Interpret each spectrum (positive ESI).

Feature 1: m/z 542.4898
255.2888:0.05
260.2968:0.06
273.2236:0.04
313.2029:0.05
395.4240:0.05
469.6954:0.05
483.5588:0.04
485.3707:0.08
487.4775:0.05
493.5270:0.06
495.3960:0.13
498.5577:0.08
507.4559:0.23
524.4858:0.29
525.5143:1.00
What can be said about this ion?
The ion is C34H65NNaO2+. Another ion of the same compound would help confirm this. RT = 3754 s

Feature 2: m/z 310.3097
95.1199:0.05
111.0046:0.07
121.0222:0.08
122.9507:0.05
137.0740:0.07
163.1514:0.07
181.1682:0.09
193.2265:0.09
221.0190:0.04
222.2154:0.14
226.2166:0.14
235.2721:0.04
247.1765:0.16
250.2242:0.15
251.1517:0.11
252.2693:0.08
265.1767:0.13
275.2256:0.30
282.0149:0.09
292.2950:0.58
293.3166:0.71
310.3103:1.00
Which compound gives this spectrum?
Ion formula probably C20H40NO+. RT = 3766 s

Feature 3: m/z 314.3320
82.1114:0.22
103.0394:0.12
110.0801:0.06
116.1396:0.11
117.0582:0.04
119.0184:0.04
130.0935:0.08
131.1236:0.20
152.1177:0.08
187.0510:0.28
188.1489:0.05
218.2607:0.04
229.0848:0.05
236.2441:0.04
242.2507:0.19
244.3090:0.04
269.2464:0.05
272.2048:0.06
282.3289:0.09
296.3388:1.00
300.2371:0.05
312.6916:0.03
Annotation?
Low-mass fragments fit 103.0394 C4H7O3+. RT = 1862 s

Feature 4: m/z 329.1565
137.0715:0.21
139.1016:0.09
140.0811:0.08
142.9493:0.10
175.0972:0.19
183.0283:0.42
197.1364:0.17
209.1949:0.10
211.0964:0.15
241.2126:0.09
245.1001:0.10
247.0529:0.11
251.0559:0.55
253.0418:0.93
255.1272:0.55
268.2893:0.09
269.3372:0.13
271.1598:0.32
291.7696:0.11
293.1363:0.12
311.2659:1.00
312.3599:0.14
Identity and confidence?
Losses from the precursor: 2 H2O to 293.1363. Low-mass fragments fit 140.0811 C6H10N3O+. RT = 5405 s

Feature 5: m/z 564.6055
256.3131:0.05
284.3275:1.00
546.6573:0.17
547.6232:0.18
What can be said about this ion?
The ion is C38H78NO+. A better scan would help confirm this. RT = 4007 s

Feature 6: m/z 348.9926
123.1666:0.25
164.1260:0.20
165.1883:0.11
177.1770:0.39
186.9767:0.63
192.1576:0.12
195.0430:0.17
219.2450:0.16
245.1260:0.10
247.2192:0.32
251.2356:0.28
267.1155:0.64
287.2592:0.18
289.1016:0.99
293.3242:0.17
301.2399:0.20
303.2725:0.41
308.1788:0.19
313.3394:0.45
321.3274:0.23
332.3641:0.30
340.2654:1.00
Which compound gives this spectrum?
Ion formula probably C15H10O6PS+. Much of the strong signal is not assigned to this ion. RT = 5216 s

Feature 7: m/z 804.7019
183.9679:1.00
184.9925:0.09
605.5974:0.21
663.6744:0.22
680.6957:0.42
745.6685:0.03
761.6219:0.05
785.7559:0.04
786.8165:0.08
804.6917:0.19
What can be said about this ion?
Ion formula probably C46H96N2O6P+. The selected precursor is its M+1 isotope peak. RT = 3820 s

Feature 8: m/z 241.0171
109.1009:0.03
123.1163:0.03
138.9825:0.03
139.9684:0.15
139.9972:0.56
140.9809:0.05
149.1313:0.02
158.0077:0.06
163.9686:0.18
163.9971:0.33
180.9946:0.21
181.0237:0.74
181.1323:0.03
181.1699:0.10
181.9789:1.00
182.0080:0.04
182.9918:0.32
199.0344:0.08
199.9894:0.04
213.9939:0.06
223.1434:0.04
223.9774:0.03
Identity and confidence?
Reads as calcium adduct ion (CaC4H13N2O5S+). Estimated probability 0.69. RT = 5040 s

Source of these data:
Source: Homo sapiens
MS platform: LTQ Orbitrap Velos
Preparation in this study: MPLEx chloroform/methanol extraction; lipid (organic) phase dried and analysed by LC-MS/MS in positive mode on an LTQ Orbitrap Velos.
Material: Calu-3 2B4 cells
Treatment: MERS-CoV delta35 mutant infection
Method: lipidomics, positive mode
Time: 7 hours
Title: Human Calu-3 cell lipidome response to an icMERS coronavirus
